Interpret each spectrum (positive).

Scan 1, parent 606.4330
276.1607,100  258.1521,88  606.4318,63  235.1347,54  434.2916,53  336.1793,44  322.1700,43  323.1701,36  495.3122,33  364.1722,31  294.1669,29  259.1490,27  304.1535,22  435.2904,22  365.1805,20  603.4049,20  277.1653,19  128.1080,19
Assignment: Unknown. Retention time: 10.0 min.

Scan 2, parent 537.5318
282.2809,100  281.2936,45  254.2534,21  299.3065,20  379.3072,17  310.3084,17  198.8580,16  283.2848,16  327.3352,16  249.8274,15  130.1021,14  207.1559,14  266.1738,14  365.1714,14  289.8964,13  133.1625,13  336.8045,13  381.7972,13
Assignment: Tentative composition C34H69N2O2+. A better scan would help confirm this. Some main peaks are unassigned, so the spectrum may be mixed. Retention time: 10.7 min.

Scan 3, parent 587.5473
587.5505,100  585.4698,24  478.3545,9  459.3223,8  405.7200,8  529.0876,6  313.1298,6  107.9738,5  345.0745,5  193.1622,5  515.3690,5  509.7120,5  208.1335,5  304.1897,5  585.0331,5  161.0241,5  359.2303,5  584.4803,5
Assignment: Ion formula C36H72N2NaO2+; adduct and structure open. This ion alone may not settle the call. Retention time: 10.8 min.

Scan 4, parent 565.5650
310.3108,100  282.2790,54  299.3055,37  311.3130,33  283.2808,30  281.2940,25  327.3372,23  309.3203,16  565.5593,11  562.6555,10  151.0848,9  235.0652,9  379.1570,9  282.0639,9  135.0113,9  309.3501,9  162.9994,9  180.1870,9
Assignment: Tentative composition C36H73N2O2+. Confidence 0.60. Retention time: 10.9 min.
Possible structures for C36H72N2O2 [M+H]+ (probability): 0.25 N-[2-(hexadecanoylamino)ethyl]octadecanamide, CCCCCCCCCCCCCCCCCC(=O)NCCNC(=O)CCCCCCCCCCCCCCC | 0.07 N-[4-(hexadecanoylamino)butyl]hexadecanamide, CCCCCCCCCCCCCCCC(=O)NCCCCNC(=O)CCCCCCCCCCCCCCC | 0.68 something else

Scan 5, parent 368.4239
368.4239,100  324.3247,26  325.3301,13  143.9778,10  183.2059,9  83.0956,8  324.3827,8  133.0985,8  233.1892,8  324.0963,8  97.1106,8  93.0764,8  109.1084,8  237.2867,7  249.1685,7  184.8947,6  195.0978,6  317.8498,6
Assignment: Tentative composition C25H54N+. A better scan would help confirm this. Retention time: 11.5 min.

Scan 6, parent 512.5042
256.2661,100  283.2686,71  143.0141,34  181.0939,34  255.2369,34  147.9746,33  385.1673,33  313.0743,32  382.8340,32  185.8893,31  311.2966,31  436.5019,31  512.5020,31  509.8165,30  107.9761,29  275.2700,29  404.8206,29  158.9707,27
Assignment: Tentative composition C32H66NO3+. Some main peaks are unassigned, so the spectrum may be mixed. Retention time: 12.9 min.

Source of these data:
Organism: Mus musculus
Mass spectrometer: maXis
Sample metadata: extract: methanol-water (7:3); material: duodenum tissue; method: C18 reverse phase, ESI positive, maXis impact HD; genotype: germ free
Title: GF vs. SPF Mouse Duodenum
